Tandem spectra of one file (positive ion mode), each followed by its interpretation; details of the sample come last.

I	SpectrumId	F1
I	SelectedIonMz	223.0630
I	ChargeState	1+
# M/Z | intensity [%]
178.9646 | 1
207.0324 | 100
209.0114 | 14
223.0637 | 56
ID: Likely siloxane background ion. A better scan would help confirm this. tR 523 s.

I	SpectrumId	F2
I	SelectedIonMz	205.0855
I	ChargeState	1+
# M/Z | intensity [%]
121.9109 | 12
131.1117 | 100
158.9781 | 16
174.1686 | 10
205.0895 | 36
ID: Best ion formula, uncertain: C12H13O3+. A better scan would help confirm this. tR 558 s.

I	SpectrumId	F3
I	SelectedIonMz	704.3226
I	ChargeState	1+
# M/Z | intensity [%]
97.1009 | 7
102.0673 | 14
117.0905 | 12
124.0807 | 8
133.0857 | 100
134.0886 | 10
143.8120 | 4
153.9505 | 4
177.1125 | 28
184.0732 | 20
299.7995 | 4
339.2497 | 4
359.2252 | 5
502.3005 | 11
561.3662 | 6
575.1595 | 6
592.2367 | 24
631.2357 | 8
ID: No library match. Ranked ion formulas (unconfirmed): C34H51NNaO13+ 0.13. By mass alone: 133.0857 C6H13O3+, 117.0905 C6H13O2+, 97.1009 C7H13+. Often a marker: 133.0857 (polyethylene glycol unit); isomers are possible. tR 599 s.

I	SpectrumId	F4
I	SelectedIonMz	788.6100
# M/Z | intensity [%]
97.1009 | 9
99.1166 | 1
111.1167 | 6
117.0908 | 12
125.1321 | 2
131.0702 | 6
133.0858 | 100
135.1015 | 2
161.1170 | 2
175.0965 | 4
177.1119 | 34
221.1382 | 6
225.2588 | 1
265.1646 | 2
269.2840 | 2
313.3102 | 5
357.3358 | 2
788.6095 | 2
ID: [M+NH4]+ of C40H82O13; a weak lead is CCCCCCCCCCCCCCCCOCCOCCOCCOCCOCCOCCOCCOCCOCCOCCOCCOCCO or something close to it. Class: Organooxygen compounds. tR 580 s.
Structure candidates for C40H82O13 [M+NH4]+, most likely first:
0.58 CCCCCCCCCCCCCCCCOCCOCCOCCOCCOCCOCCOCCOCCOCCOCCOCCOCCO
0.04 CCCCCCCCC(CCCCCC)COCCOCCOCCOCCOCCOCCOCCOCCOCCOCCOCCOCCO
0.38 none of these

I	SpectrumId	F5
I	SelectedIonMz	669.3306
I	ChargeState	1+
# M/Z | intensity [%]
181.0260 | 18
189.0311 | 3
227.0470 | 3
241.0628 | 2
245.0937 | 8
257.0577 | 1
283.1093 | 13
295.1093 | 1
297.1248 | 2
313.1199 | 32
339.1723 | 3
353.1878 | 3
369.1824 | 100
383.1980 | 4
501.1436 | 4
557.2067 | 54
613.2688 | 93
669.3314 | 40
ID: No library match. Ranked ion formulas (unconfirmed): C34H55O9P2+ 0.15. Losses from the precursor: C4H8 to 613.2688. tR 527 s.

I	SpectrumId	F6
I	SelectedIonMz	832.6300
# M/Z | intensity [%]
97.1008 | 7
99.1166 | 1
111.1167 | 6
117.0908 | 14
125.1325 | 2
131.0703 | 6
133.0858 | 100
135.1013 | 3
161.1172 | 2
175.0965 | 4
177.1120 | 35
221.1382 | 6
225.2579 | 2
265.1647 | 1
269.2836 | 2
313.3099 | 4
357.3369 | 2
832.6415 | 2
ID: [M+NH4]+ of C42H86O14; a weak lead is CCCCCCCCCCCCCCCCOCCOCCOCCOCCOCCOCCOCCOCCOCCOCCOCCOCCOCCO or something close to it. Class: Organooxygen compounds. tR 569 s.
Structure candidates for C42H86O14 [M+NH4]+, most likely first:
0.56 CCCCCCCCCCCCCCCCOCCOCCOCCOCCOCCOCCOCCOCCOCCOCCOCCOCCOCCO
0.44 none of these

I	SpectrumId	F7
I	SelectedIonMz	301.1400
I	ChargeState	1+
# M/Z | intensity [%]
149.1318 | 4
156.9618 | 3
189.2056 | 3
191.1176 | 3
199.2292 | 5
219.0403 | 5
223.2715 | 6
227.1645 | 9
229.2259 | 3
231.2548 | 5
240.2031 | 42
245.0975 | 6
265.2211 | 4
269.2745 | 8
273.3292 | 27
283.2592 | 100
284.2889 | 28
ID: Best ion formula, uncertain: C16H22NaO4+. This ion alone may not settle the call. tR 545 s.

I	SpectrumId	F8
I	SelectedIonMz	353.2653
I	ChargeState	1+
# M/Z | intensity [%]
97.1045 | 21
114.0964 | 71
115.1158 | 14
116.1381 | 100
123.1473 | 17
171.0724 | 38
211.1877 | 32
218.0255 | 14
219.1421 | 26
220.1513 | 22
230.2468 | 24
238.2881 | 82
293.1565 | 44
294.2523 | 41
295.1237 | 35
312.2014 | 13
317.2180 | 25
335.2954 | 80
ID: Best ion formula, uncertain: C19H38NaO4+. This ion alone may not settle the call. tR 581 s.

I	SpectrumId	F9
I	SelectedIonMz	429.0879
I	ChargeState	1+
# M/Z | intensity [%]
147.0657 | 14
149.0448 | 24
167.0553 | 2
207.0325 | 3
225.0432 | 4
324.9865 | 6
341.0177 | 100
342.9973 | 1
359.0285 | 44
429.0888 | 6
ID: Likely siloxane background ion. tR 565 s.

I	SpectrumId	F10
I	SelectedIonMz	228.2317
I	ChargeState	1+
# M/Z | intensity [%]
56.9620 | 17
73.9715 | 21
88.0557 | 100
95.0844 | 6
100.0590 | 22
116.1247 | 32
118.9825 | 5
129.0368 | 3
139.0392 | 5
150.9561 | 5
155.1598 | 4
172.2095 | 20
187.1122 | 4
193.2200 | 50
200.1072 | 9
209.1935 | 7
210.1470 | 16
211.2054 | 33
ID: The ion is C14H30NO+. A better scan would help confirm this. Some main peaks are unassigned, so the spectrum may be mixed. tR 547 s.

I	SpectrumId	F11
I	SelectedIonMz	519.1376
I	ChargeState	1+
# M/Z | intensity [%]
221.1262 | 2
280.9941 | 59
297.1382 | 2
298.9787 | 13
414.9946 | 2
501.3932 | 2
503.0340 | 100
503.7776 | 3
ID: Likely siloxane background ion. A better scan would help confirm this. tR 523 s.

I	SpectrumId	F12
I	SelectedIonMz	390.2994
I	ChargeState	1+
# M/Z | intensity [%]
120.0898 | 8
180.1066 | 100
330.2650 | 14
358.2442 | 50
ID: Best ion formula, uncertain: C24H40NO3+. A better scan would help confirm this. Some main peaks are unassigned, so the spectrum may be mixed. tR 551 s.

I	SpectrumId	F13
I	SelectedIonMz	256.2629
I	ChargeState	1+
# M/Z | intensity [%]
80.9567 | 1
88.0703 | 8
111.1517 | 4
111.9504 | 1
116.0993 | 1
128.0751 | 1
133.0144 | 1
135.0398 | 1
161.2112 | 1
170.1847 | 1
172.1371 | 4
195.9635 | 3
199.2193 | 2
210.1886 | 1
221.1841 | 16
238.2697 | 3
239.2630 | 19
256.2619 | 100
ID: Best ion formula, uncertain: C16H34NO+. A better scan would help confirm this. tR 604 s.

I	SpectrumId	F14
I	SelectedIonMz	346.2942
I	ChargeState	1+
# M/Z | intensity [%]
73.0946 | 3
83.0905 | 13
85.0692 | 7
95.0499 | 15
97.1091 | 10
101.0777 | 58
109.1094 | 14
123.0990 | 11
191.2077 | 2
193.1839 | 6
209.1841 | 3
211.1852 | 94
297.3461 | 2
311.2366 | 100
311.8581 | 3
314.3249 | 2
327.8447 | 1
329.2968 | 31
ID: Best ion formula, uncertain: C19H40NO4+. A better scan would help confirm this. Some main peaks are unassigned, so the spectrum may be mixed. tR 610 s.

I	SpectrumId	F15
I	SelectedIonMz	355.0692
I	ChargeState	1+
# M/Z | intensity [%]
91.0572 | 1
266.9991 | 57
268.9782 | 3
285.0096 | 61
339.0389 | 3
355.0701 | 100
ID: Likely siloxane background ion. tR 516 s.

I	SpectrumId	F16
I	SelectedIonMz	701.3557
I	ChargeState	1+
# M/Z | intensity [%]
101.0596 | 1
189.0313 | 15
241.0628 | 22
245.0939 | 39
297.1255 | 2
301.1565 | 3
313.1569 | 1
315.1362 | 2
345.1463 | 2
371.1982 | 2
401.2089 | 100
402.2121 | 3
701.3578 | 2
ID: Best ion formula, uncertain: C35H59O10P2+. tR 509 s.

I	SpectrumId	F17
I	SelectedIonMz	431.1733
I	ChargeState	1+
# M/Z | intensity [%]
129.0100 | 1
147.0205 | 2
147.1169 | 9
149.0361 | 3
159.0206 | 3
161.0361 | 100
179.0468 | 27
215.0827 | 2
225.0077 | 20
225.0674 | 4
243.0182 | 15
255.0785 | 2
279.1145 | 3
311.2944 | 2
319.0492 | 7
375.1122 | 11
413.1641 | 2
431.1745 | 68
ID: Best ion formula, uncertain: C20H33O6P2+. tR 606 s.
Structure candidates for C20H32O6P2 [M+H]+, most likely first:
0.18 COP1OCC2(CO1)COP(Oc1ccc(C(C)(C)C)cc1C(C)(C)C)OC2 (in silico)
0.82 none of these

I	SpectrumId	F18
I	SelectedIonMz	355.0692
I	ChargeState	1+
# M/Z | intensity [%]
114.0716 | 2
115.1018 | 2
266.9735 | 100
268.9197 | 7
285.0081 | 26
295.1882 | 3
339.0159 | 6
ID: Likely siloxane background ion. A better scan would help confirm this. tR 612 s.

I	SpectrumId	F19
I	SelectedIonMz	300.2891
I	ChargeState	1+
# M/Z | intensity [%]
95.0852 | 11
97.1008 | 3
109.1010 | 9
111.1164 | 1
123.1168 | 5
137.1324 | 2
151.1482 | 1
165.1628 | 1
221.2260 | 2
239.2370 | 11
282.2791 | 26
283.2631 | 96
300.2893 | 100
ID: [M+H]+ of C18H37NO2; probably Palmitoylethanolamide, CCCCCCCCCCCCCCCC(=O)NCCO or a near isomer. Class: Organonitrogen compounds. tR 531 s.
Structure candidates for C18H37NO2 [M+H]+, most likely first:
0.74 Palmitoylethanolamide, CCCCCCCCCCCCCCCC(=O)NCCO
0.04 2-aminoethyl hexadecanoate, CCCCCCCCCCCCCCCC(=O)OCCN
0.22 none of these

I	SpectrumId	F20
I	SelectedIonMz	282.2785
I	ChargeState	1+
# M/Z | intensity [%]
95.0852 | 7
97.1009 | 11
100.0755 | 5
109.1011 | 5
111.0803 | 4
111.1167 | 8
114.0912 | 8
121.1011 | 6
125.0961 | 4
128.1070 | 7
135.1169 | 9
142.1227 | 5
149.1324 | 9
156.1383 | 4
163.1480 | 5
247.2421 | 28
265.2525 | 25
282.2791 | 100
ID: A weak lead: FA 18:1 amide, C18H35NO, [M+H]+. tR 575 s.

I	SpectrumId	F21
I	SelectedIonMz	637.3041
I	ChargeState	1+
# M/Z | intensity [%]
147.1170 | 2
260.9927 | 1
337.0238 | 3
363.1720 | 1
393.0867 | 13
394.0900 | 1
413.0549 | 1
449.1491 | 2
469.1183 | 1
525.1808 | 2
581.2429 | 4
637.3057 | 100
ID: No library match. Ranked ion formulas (unconfirmed): C34H45N4O6S+ 0.10. Losses from the precursor: C4H8 to 581.2429. By mass alone: 147.1170 C11H15+. tR 572 s.

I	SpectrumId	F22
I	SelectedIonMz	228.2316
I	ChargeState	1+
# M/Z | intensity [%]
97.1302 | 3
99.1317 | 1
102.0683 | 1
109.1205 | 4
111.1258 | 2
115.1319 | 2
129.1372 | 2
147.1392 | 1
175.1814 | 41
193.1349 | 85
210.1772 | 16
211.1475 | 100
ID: The ion is C14H30NO+. A better scan would help confirm this. Some main peaks are unassigned, so the spectrum may be mixed. tR 583 s.

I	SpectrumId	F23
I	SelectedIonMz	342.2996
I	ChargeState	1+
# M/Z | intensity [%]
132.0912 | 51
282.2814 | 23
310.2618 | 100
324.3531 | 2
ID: Best ion formula, uncertain: C20H40NO3+. A better scan would help confirm this. Some main peaks are unassigned, so the spectrum may be mixed. tR 535 s.

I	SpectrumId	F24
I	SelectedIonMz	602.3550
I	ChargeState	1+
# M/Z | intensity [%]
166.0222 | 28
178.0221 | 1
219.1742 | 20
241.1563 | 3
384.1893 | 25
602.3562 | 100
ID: [M+Na]+ of C34H49N3O5, probably Cn1c(=O)n(Cc2cc(C(C)(C)C)c(O)c(C(C)(C)C)c2)c(=O)n(Cc2cc(C(C)(C)C)c(O)c(C(C)(C)C)c2)c1=O. Class: Benzene and substituted derivatives. tR 555 s.
Structure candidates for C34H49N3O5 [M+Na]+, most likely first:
0.77 Cn1c(=O)n(Cc2cc(C(C)(C)C)c(O)c(C(C)(C)C)c2)c(=O)n(Cc2cc(C(C)(C)C)c(O)c(C(C)(C)C)c2)c1=O
0.23 none of these

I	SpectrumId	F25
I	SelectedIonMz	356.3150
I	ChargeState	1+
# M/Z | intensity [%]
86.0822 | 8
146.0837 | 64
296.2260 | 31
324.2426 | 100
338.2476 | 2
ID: Best ion formula, uncertain: C21H42NO3+. Some main peaks are unassigned, so the spectrum may be mixed. tR 577 s.

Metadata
Acquired on: LTQ Velos ETD
Study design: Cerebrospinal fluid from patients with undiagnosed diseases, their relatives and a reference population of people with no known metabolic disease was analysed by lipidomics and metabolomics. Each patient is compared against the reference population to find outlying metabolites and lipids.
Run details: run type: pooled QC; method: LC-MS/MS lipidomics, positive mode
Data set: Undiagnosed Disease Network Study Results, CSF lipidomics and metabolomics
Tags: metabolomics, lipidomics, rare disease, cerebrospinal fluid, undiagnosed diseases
